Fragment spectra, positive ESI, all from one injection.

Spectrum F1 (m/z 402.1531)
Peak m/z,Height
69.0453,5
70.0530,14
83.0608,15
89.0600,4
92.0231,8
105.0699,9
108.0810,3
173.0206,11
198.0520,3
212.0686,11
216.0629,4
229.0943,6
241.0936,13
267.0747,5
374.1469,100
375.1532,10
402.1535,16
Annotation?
By mass alone: 105.0699 C8H9+, 83.0608 C4H7N2+, 69.0453 C3H5N2+. Eluted at 22.4 min.

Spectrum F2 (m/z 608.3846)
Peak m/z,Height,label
87.0444,6,C4H7O2+
89.0602,100,C4H9O2+
131.0694,6,
133.0861,44,C6H13O3+
177.1120,13,C8H17O4+
307.3637,6,
308.8264,6,
335.1942,6,
591.3580,20,C26H55O14+ loss of NH3
608.3849,10,precursor
Which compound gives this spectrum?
[M+NH4]+ of C26H54O14; best candidate, uncertain: HO-PEG13-OH, OCCOCCOCCOCCOCCOCCOCCOCCOCCOCCOCCOCCOCCO. Likely class: Organooxygen compounds. Eluted at 22.4 min.
Possible structures for C26H54O14 [M+NH4]+ (probability): HO-PEG13-OH, OCCOCCOCCOCCOCCOCCOCCOCCOCCOCCOCCOCCOCCO (0.70); something else (0.30)

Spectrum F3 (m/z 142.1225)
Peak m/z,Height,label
58.0659,35,C3H8N+ loss of C5H8O
60.0451,6,C2H6NO+ loss of C6H10
71.0609,10,
72.0448,8,C3H6NO+ loss of C5H10
83.0861,4,
84.0812,100,C5H10N+ loss of C3H6O
92.0222,6,
100.1123,9,C6H14N+ loss of C2H2O
124.0392,4,
142.1224,61,precursor
Annotation?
C8H16NO+; most likely C8H15NO as [M+H]+. No structure assigned. Eluted at 22.3 min.

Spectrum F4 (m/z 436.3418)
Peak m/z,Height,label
57.0705,5,C4H9+
71.0860,19,C5H11+
92.0228,5,
149.0230,100,C8H5O3+
167.0330,16,
184.1301,5,
279.1592,7,C16H23O4+
Best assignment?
C26H46NO4+; most likely C26H42O4 as [M+NH4]+. No structure assigned. Likely class: Benzene and substituted derivatives. Eluted at 22.6 min.
Possible structures for C26H42O4 [M+NH4]+ (probability): Dinonyl phthalate, CCCCCCCCCOC(=O)c1ccccc1C(=O)OCCCCCCCCC (0.11); Octyl decyl phthalate, CCCCCCCCCCOC(=O)c1ccccc1C(=O)OCCCCCCCC (0.05); 1-O-heptyl 2-O-undecyl benzene-1,2-dicarboxylate, CCCCCCCCCCCOC(=O)c1ccccc1C(=O)OCCCCCCC (0.04); bis(2-ethylheptyl) benzene-1,2-dicarboxylate, CCCCCC(CC)COC(=O)c1ccccc1C(=O)OCC(CC)CCCCC (0.03); something else (0.77)

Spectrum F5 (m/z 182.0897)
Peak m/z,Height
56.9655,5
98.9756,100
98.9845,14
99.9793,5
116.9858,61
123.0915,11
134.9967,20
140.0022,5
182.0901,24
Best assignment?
Tentative composition C6H13N3NaO2+. Another ion of the same compound would help confirm this. Some main peaks are unassigned, so the spectrum may be mixed. Eluted at 22.5 min.

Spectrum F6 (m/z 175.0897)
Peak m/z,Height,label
70.0658,5,C4H8N+
86.0062,12,C3H4NS+ loss of C4H11NO
88.0219,100,C3H6NS+ loss of C4H9NO
88.9370,4,
92.9320,30,
98.0967,27,C6H12N+ loss of CH3NOS
114.9524,16,
116.9681,76,
130.0320,94,C5H8NOS+ loss of C2H7N
133.9580,20,
134.9794,4,
136.0056,4,
156.1381,30,
175.0882,4,precursor
Which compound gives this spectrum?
C7H15N2OS+; most likely C7H14N2OS as [M+H]+. No structure assigned. Eluted at 22.3 min.
Possible structures for C7H14N2OS [M+H]+ (probability): N,N-dimethylmorpholine-4-carbothioamide, CN(C)C(=S)N1CCOCC1 (0.39); something else (0.61)

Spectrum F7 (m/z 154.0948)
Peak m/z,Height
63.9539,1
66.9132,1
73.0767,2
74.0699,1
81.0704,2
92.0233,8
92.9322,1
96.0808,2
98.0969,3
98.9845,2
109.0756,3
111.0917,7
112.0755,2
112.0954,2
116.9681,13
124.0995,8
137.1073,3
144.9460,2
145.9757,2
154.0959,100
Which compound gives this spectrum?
Composition C5H13N3NaO+; not identified further. Another ion of the same compound would help confirm this. Eluted at 22.1 min.

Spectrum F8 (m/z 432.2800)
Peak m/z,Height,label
89.0601,100,C4H9O2+
90.9630,6,
116.9681,15,
119.0856,11,C9H11+
133.0858,53,C6H13O3+
177.1127,7,C8H17O4+
188.9241,6,
195.0362,10,
234.2097,7,
237.0832,12,
336.1126,8,
386.4468,8,
415.2532,54,
Which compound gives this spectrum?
[M+NH4]+ of C18H38O10; best candidate, uncertain: Nonaethylene glycol, OCCOCCOCCOCCOCCOCCOCCOCCOCCO. Eluted at 22.3 min.
Possible structures for C18H38O10 [M+NH4]+ (probability): Nonaethylene glycol, OCCOCCOCCOCCOCCOCCOCCOCCOCCO (0.55); something else (0.45)

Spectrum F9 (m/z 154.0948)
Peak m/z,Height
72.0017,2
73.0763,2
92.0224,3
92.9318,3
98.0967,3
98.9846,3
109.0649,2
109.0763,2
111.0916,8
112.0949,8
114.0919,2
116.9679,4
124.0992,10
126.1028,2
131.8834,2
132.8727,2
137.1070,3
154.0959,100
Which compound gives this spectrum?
By mass alone: 73.0763 C3H9N2+. Eluted at 22.7 min.

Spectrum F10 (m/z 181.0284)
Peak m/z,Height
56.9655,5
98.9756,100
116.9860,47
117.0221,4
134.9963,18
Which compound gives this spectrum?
Reads as inorganic or metal-containing ion. Eluted at 22.4 min.

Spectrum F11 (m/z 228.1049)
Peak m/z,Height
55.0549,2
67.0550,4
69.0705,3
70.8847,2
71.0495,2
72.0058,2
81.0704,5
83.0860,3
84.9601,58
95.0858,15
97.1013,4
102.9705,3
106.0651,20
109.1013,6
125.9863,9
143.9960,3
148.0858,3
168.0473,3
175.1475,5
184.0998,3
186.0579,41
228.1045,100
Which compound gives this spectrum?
Losses from the precursor: C3H6 to 186.0579. By mass alone: 109.1013 C8H13+, 106.0651 C7H8N+, 97.1013 C7H13+, 95.0858 C7H11+, 83.0860 C6H11+, 81.0704 C6H9+. Eluted at 22.5 min.

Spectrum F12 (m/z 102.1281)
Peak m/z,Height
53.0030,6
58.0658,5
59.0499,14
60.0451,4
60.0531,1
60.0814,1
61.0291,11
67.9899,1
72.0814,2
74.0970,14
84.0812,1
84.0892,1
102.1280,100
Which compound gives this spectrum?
Tentative composition C6H16N+. Eluted at 22.6 min.

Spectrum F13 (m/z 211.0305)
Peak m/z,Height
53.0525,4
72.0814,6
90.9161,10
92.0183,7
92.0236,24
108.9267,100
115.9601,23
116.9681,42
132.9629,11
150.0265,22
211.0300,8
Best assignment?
Reads as inorganic or metal-containing ion. Eluted at 22.4 min.

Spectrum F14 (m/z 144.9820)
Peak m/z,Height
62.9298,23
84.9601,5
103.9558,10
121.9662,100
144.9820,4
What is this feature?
Reads as inorganic or metal-containing ion. Eluted at 22.2 min.

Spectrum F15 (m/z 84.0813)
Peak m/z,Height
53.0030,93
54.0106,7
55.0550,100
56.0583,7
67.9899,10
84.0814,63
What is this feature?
Tentative composition C5H10N+. Eluted at 22.1 min.

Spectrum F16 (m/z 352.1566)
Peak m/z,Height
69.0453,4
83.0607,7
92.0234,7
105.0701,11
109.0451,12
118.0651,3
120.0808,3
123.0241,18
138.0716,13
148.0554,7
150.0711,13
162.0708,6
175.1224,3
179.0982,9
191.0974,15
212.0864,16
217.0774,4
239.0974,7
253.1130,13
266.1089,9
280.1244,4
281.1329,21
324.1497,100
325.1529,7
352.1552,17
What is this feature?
By mass alone: 105.0701 C8H9+, 83.0607 C4H7N2+. Eluted at 22.1 min.

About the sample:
Species: Homo sapiens
Acquired on: Q-Exactive MS
Study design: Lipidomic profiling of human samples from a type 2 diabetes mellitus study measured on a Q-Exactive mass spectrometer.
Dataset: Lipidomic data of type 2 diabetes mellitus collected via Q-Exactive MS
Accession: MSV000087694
